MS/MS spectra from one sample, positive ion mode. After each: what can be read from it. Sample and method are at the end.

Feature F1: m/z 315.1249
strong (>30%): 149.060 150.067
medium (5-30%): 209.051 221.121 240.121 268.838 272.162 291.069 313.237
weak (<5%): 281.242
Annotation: [M+H]+ of C18H18O5, probably Diethylene glycol dibenzoate, O=C(OCCOCCOC(=O)c1ccccc1)c1ccccc1. A better scan would help confirm this. Estimated probability 0.82. Retention 5.4 min.
Chance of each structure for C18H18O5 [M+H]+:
- Diethylene glycol dibenzoate, O=C(OCCOCCOC(=O)c1ccccc1)c1ccccc1: 0.82
- something else: 0.18

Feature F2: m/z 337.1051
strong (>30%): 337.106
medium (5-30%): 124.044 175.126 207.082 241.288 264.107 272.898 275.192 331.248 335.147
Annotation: Best ion formula, uncertain: C18H18NaO5+. Another ion of the same compound would help confirm this. Retention 5.8 min.

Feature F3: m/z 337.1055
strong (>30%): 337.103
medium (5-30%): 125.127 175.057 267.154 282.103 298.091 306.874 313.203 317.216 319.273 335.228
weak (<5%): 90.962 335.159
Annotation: Best ion formula, uncertain: C18H18NaO5+. Another ion of the same compound would help confirm this. Retention 5.5 min.

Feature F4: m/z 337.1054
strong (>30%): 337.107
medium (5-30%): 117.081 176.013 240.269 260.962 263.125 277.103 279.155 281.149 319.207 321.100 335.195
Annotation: Best ion formula, uncertain: C18H18NaO5+. Another ion of the same compound would help confirm this. Retention 6.0 min.

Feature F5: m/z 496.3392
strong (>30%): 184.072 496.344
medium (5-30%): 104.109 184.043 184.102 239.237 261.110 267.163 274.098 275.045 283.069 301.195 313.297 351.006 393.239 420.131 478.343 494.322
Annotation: Assigned ions: 393.239 C19H38O6P+, 239.237 C16H31O+, 184.072 C5H15NO4P+. Best ion formula, uncertain: C24H51NO7P+. Retention 5.9 min.

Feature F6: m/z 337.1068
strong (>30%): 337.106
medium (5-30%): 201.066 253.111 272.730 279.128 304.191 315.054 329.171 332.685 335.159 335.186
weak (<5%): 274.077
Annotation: Best ion formula, uncertain: C18H18NaO5+. Another ion of the same compound would help confirm this. Retention 5.4 min.

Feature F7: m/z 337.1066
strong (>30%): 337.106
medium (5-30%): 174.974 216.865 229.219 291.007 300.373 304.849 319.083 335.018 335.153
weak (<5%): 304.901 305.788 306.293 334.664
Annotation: Best ion formula, uncertain: C18H18NaO5+. Another ion of the same compound would help confirm this. Retention 5.7 min.

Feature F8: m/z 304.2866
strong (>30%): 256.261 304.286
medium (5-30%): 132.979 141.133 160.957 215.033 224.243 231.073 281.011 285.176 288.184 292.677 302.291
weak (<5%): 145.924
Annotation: Best ion formula, uncertain: C17H38NO3+. A better scan would help confirm this. Retention 5.1 min.

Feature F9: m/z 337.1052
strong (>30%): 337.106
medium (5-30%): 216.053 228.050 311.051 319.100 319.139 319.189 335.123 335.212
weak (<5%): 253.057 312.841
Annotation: Best ion formula, uncertain: C18H18NaO5+. Another ion of the same compound would help confirm this. Retention 5.3 min.

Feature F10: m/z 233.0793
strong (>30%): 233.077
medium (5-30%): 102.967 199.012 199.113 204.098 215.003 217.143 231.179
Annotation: Best ion formula, uncertain: C11H14NaO4+. Another ion of the same compound would help confirm this. Retention 5.5 min.

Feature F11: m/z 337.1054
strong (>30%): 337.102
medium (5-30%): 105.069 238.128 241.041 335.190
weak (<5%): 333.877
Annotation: Best ion formula, uncertain: C18H18NaO5+. Another ion of the same compound would help confirm this. Retention 5.1 min.

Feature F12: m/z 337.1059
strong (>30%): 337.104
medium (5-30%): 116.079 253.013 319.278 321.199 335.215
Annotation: Best ion formula, uncertain: C18H18NaO5+. Another ion of the same compound would help confirm this. Retention 5.7 min.

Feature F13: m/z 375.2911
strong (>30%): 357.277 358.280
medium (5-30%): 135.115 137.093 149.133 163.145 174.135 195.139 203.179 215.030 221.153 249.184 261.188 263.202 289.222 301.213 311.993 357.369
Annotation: Assigned ions: 357.277 C24H37O2+, 263.202 C17H27O2+, 261.188 C17H25O2+, 195.139 C12H19O2+. Best ion formula, uncertain: C24H39O3+. Class: Steroids and steroid derivatives. Estimated probability 0.85. Retention 5.4 min.

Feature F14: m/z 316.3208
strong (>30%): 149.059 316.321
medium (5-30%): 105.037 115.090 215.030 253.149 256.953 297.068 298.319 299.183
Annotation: Best ion formula, uncertain: C19H42NO2+. A better scan would help confirm this. Retention 5.6 min.

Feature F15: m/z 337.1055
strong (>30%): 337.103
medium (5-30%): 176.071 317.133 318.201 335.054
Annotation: Best ion formula, uncertain: C18H18NaO5+. Another ion of the same compound would help confirm this. Retention 5.3 min.

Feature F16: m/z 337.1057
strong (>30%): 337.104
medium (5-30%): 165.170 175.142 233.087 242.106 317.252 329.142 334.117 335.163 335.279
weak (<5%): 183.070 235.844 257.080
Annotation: Best ion formula, uncertain: C18H18NaO5+. Another ion of the same compound would help confirm this. Retention 5.6 min.

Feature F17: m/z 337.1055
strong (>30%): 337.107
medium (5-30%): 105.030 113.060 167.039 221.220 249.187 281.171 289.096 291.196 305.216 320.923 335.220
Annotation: Best ion formula, uncertain: C18H18NaO5+. Another ion of the same compound would help confirm this. Retention 5.7 min.

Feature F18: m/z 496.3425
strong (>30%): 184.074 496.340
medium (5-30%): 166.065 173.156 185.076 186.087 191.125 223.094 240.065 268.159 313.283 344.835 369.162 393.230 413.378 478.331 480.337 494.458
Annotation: Precursor loses H2O to 478.331. Composition C24H51NO7P+; not identified further. A better scan would help confirm this. Retention 5.9 min.

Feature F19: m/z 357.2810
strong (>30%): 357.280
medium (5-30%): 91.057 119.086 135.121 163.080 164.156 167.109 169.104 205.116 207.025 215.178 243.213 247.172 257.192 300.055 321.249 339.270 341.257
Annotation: Precursor loses H2O to 339.270. Best ion formula, uncertain: C24H37O2+. A better scan would help confirm this. Retention 5.4 min.

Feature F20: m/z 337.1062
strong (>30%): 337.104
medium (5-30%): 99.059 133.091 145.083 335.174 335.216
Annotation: Best ion formula, uncertain: C18H18NaO5+. Another ion of the same compound would help confirm this. Retention 5.8 min.

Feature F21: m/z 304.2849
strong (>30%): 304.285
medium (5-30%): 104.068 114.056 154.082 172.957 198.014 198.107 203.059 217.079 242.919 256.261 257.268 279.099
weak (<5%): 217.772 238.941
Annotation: Best ion formula, uncertain: C17H38NO3+. A better scan would help confirm this. Retention 5.0 min.

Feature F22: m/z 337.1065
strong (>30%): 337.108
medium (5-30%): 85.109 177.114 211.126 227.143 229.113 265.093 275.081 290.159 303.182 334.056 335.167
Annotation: Best ion formula, uncertain: C18H18NaO5+. Another ion of the same compound would help confirm this. Retention 5.3 min.

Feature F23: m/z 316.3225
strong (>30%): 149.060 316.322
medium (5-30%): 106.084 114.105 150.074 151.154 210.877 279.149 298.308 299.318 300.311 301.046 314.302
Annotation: Best ion formula, uncertain: C19H42NO2+. A better scan would help confirm this. Retention 5.6 min.

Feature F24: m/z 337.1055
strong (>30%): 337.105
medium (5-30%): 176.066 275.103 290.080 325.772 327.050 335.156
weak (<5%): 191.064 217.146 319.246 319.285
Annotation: Best ion formula, uncertain: C18H18NaO5+. Another ion of the same compound would help confirm this. Retention 5.7 min.

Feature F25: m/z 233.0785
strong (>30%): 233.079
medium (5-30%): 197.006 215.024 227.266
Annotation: Best ion formula, uncertain: C11H14NaO4+. A better scan would help confirm this. Retention 5.8 min.

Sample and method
Species: Homo sapiens
MS platform: maXis
Preparation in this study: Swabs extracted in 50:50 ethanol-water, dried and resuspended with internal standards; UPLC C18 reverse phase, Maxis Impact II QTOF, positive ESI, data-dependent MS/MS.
Clinical group: healthy
Time: Week 11
Method: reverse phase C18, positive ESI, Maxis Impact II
Material: skin swab, lower back
Title: Lululemon clothes study
Accession: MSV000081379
